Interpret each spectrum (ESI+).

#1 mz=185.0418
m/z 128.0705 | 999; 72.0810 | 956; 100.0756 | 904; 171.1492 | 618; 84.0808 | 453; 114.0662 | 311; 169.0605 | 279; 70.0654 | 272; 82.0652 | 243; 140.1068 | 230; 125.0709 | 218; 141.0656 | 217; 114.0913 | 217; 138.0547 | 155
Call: Low-mass fragments fit 114.0662 C4H8N3O+. Formula: undetermined. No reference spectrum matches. It comes off at 0.3 min.

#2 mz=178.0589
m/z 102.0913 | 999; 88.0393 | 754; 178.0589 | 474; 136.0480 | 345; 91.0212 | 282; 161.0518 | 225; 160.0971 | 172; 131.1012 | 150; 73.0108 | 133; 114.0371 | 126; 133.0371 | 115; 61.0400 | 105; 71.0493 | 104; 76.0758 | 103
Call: Best ion formula, uncertain: C6H9N3NaO2+. It comes off at 0.3 min.

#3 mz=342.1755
m/z 229.1175 | 999 <C10H17N2O4+>; 70.0654 | 687 <C4H8N+>; 132.0654 | 240 <C5H10NO3+>; 114.0661 | 116 <C4H8N3O+>; 127.0865 | 104 <C6H11N2O+>; 230.1216 | 68; 155.0815 | 54 <C7H11N2O2+>; 116.0705 | 32
Call: Best ion formula, uncertain: C14H24N5O5+. It comes off at 0.3 min.

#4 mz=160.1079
m/z 142.0862 | 999; 160.1079 | 962 <C6H14N3O2+ (precursor)>; 98.0599 | 742 <C5H8NO+>; 101.0596 | 589 <C5H9O2+>; 100.0756 | 351 <C5H10NO+>; 86.0600 | 141 <C4H8NO+>; 124.0756 | 108; 60.0811 | 102 <C3H10N+>; 118.0861 | 98 <C5H12NO2+>; 60.0560 | 87; 70.0653 | 66 <C4H8N+>; 55.0547 | 65 <C4H7+>; 87.0440 | 49 <C4H7O2+>; 86.0964 | 48 <C5H12N+>
Call: C6H14N3O2+; most likely C6H13N3O2 as [M+H]+. No structure assigned. It comes off at 0.4 min.
Ranked candidates for C6H13N3O2 [M+H]+: delta-guanidinovaleric acid, N=C(N)NCCCCC(=O)O (14%) | something else (86%)

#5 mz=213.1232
m/z 70.0654 | 999 <C4H8N+>; 213.1233 | 353 <C10H17N2O3+ (precursor)>; 116.0705 | 273 <C5H10NO2+>; 166.0976 | 114; 195.0764 | 82; 84.0808 | 75 <C5H10N+>; 167.1179 | 49 <C9H15N2O+>; 125.0708 | 37; 114.0661 | 30
Call: [M+H]+ of C10H16N2O3; probably Pro-Pro, O=C(O)C1CCCN1C(=O)C1CCCN1 or a near isomer. It comes off at 0.4 min.
Ranked candidates for C10H16N2O3 [M+H]+: Pro-Pro, O=C(O)C1CCCN1C(=O)C1CCCN1 (71%) | something else (29%)

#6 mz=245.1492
m/z 132.0654 | 999 <C5H10NO3+>; 86.0964 | 573 <C5H12N+>; 86.0600 | 122 <C4H8NO+>; 245.1505 | 89 <C11H21N2O4+ (precursor)>; 116.0705 | 46 <C5H10NO2+>; 84.0808 | 39; 158.0812 | 38; 186.0760 | 38; 70.0654 | 36
Call: Tentatively CC(C)CC(N)C(=O)N1CC(O)CC1C(=O)O or a related isomer (C11H20N2O4, [M+H]+). Class: Carboxylic acids and derivatives. It comes off at 0.4 min.
Ranked candidates for C11H20N2O4 [M+H]+: CC(C)CC(N)C(=O)N1CC(O)CC1C(=O)O (69%) | isoleucyl-hydroxyproline, CCC(C)C(N)C(=O)N1CC(O)CC1C(=O)O (13%) | something else (18%)

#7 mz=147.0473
m/z 86.0600 | 999; 61.0110 | 623 <C2H5S+>; 87.0440 | 365 <C4H7O2+>; 119.0160 | 285 <C4H7O2S+>; 100.0756 | 267; 104.0705 | 242; 73.0108 | 123 <C3H5S+>; 101.0055 | 113 <C4H5OS+>; 147.0472 | 76 <C6H11O2S+ (precursor)>; 87.0633 | 66; 82.0652 | 42; 69.0338 | 37; 84.0445 | 32
Call: The ion is C6H11O2S+. This ion alone may not settle the call. It comes off at 0.4 min.

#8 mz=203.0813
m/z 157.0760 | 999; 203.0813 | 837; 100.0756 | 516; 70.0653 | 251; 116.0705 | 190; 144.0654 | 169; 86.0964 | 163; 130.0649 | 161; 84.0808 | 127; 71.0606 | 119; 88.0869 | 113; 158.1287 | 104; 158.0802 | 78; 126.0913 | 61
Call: The ion is C11H11N2O2+. It comes off at 0.4 min.

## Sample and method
Source: Homo sapiens
Acquired on: Q Exactive
Method: C18 RP-UHPLC, positive mode, Q Exactive
Material: urine
Dataset: IIN - Seed Urine Data
